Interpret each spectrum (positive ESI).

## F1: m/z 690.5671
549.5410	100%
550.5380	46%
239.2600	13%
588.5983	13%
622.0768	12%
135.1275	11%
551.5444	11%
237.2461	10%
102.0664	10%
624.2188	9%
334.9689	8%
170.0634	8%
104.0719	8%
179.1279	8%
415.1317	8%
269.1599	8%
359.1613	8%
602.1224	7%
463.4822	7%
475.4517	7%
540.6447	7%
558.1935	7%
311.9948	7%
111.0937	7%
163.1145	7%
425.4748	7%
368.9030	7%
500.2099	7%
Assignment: Ion formula probably C42H76NO6+. RT 900 s.
Annotated peaks: 104.0719 C4H10NO2+; 179.1279 C8H19O4+; 425.4748 C29H61O+; 463.4822 C32H63O+; 475.4517 C32H59O2+; 549.5410 C40H69+; 550.5380 C39H68N+

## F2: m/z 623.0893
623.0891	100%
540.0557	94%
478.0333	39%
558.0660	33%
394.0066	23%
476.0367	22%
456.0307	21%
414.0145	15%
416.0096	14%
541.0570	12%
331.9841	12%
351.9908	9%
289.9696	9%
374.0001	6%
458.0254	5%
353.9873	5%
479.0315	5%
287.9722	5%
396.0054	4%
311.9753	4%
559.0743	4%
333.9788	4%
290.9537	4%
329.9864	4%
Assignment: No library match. Formula candidates: C18H29N2O18P2+, score 0.09. RT 1040 s.

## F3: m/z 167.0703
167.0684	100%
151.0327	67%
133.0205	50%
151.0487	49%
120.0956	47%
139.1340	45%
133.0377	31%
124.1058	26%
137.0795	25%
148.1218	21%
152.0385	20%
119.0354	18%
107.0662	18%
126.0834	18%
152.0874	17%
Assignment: Ion formula probably C9H11O3+. This scan alone may not settle the call. Some main peaks are unassigned, so the spectrum may be mixed. RT 1111 s.

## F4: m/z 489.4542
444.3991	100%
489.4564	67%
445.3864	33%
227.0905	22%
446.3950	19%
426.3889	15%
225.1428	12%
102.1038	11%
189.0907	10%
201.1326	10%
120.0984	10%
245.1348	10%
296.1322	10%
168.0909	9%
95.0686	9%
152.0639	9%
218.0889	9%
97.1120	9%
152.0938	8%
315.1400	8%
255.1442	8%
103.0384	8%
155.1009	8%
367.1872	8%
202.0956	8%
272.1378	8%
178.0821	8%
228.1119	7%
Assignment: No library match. Formula: undetermined. Neutral losses: C2H7N to 444.3991. Small ions: 103.0384 C4H7O3+, 102.1038 C4H12N3+. RT 1112 s.

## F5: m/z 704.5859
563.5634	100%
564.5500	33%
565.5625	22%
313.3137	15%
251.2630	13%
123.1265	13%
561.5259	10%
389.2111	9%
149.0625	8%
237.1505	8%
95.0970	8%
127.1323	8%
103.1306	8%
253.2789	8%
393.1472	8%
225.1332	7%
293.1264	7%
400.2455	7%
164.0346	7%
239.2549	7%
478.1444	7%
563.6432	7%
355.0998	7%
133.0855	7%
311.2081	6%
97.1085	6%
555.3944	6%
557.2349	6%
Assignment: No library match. Formula candidates: C43H78NO6+, score 0.15. Neutral losses: C2H8NO4P to 563.5634. RT 1153 s.

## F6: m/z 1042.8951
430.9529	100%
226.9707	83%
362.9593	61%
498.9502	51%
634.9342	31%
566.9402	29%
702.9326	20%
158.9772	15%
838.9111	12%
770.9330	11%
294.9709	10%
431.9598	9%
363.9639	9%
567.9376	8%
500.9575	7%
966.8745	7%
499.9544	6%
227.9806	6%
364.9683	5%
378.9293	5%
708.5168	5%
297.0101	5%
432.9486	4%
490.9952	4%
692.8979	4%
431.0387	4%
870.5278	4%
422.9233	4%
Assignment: Ion formula probably C63H121NNaO8+. Another ion of the same compound would help confirm this. Some main peaks are unassigned, so the spectrum may be mixed. RT 1217 s.

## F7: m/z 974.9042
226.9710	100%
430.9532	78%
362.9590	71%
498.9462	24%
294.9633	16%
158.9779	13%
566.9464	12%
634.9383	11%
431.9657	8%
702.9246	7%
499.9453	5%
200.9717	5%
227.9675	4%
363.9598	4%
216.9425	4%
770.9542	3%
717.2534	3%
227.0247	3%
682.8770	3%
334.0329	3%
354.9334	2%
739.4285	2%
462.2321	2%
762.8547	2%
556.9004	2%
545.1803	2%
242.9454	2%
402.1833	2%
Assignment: Ion formula probably C62H120NO6+. This scan alone may not settle the call. Some main peaks are unassigned, so the spectrum may be mixed. RT 1218 s.

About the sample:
Organism listed for the study: Colostethus panamansis
MS platform: maXis
Extract: ethyl acetate
Setting: dorsal skin
Medium: R2A broth
Study: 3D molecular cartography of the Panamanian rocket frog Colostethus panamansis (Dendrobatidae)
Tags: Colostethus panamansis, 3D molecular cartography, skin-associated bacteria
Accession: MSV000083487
